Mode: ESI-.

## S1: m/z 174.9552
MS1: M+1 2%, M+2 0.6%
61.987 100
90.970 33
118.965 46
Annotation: Likely inorganic or metal-containing ion. A better scan would help confirm this. Confidence 0.78. Observed at 1.2 min. Collision energy 60.

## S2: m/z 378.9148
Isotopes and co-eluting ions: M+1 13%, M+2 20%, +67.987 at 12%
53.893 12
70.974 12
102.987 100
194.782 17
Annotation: Likely inorganic or metal-containing ion. Confidence 0.65. Observed at 1.2 min. Collision energy 60.

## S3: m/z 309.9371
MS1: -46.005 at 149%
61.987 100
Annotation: Likely inorganic or metal-containing ion. A better scan would help confirm this. Confidence 0.78. Observed at 1.1 min. Collision energy 60.

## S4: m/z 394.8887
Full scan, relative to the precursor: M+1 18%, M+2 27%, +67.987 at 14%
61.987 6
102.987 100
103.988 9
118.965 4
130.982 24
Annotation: Likely inorganic or metal-containing ion. Confidence 0.80. Observed at 1.1 min. Collision energy 60.

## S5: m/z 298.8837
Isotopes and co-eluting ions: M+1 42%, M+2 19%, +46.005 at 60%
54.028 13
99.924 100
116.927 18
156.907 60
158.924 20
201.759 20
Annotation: Likely inorganic or metal-containing ion. A better scan would help confirm this. Confidence 0.78. Observed at 1.1 min. Collision energy 60.

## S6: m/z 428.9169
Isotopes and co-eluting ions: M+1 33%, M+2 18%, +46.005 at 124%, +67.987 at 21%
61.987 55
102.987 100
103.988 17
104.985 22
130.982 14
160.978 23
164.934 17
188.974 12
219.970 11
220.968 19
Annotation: Likely inorganic or metal-containing ion. Confidence 0.65. Observed at 1.1 min. Collision energy 60.

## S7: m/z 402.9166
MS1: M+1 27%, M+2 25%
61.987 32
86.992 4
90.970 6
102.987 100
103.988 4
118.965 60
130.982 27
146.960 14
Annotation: Likely inorganic or metal-containing ion. Confidence 0.80. Observed at 1.0 min. Collision energy 60.

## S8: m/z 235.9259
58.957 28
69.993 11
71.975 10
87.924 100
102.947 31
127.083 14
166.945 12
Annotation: Likely inorganic or metal-containing ion. Confidence 0.65. Observed at 1.1 min. Collision energy 60.

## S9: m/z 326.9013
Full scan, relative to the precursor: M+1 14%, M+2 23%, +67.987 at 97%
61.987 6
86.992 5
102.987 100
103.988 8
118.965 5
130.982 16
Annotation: Likely inorganic or metal-containing ion. Confidence 0.80. Observed at 1.1 min. Collision energy 60.

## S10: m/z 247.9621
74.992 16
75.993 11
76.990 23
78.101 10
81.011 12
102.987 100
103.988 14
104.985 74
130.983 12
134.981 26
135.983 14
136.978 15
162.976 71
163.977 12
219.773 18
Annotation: Likely inorganic or metal-containing ion. Confidence 0.80. Observed at 1.1 min. Collision energy 60.

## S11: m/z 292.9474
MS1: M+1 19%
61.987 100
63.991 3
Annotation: Likely inorganic or metal-containing ion. Confidence 0.80. Observed at 1.0 min. Collision energy 60.

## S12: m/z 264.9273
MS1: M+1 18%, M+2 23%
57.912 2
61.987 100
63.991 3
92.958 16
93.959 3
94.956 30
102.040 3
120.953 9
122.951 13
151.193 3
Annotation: Likely inorganic or metal-containing ion. Confidence 0.80. Observed at 1.0 min. Collision energy 60.

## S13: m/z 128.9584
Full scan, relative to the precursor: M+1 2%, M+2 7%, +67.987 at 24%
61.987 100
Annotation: Likely inorganic or metal-containing ion. Confidence 0.65. Observed at 1.2 min. Collision energy 60.

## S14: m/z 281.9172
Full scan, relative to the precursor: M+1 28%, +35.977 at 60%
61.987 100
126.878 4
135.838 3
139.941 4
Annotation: Likely inorganic or metal-containing ion. Confidence 0.65. Observed at 1.1 min. Collision energy 60.

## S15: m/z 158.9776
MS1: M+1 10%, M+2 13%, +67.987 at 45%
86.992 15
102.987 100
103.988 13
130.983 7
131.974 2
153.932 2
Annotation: Likely inorganic or metal-containing ion. Confidence 0.80. Observed at 1.2 min. Collision energy 60.

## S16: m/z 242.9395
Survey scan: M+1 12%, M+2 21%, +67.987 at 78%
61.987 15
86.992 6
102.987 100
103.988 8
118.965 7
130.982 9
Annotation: Likely inorganic or metal-containing ion. Confidence 0.80. Observed at 1.2 min. Collision energy 60.

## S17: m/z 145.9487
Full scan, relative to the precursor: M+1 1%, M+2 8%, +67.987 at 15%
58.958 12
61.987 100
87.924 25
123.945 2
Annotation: Likely inorganic or metal-containing ion. Confidence 0.80. Observed at 1.2 min. Collision energy 60.

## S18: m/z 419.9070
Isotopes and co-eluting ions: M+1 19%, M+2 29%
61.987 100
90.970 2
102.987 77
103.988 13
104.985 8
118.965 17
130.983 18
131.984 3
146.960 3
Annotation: Likely inorganic or metal-containing ion. Confidence 0.80. Observed at 1.0 min. Collision energy 60.

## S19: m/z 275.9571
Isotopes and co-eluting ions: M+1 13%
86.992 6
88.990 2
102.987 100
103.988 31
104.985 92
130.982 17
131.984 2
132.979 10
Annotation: Likely inorganic or metal-containing ion. Confidence 0.80. Observed at 1.0 min. Collision energy 60.

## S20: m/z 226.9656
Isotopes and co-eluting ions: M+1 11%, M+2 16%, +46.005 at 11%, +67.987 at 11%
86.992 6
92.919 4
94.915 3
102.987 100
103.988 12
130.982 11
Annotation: Likely inorganic or metal-containing ion. Confidence 0.80. Observed at 1.1 min. Collision energy 60.

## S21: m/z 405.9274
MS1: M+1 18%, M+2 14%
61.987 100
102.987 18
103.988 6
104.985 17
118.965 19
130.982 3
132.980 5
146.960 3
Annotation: Likely inorganic or metal-containing ion. Confidence 0.80. Observed at 1.0 min. Collision energy 60.

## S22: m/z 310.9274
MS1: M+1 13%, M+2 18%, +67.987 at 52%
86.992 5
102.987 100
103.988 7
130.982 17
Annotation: Likely inorganic or metal-containing ion. Confidence 0.80. Observed at 1.1 min. Collision energy 60.

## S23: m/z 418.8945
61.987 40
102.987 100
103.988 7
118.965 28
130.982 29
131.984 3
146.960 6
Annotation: Likely inorganic or metal-containing ion. Confidence 0.80. Observed at 1.0 min. Collision energy 60.

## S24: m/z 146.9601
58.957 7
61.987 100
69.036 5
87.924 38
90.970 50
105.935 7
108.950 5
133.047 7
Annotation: Likely inorganic or metal-containing ion. Confidence 0.80. Observed at 1.1 min. Collision energy 60.

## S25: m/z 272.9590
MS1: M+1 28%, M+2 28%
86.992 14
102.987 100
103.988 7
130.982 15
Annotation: Likely inorganic or metal-containing ion. Confidence 0.80. Observed at 1.1 min. Collision energy 60.

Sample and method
Organism: Rattus norvegicus
Instrument: Thermo Q Exactive Orbitrap
Sample: health: healthy control; material: feces; treatment: normal saline (control); sample source: normal saline; concentration: 0.90%; chromatography: Reversed phase; ACQUITY UPLC HSS T3 (100 x 2.1mm, 1.8um)
Study: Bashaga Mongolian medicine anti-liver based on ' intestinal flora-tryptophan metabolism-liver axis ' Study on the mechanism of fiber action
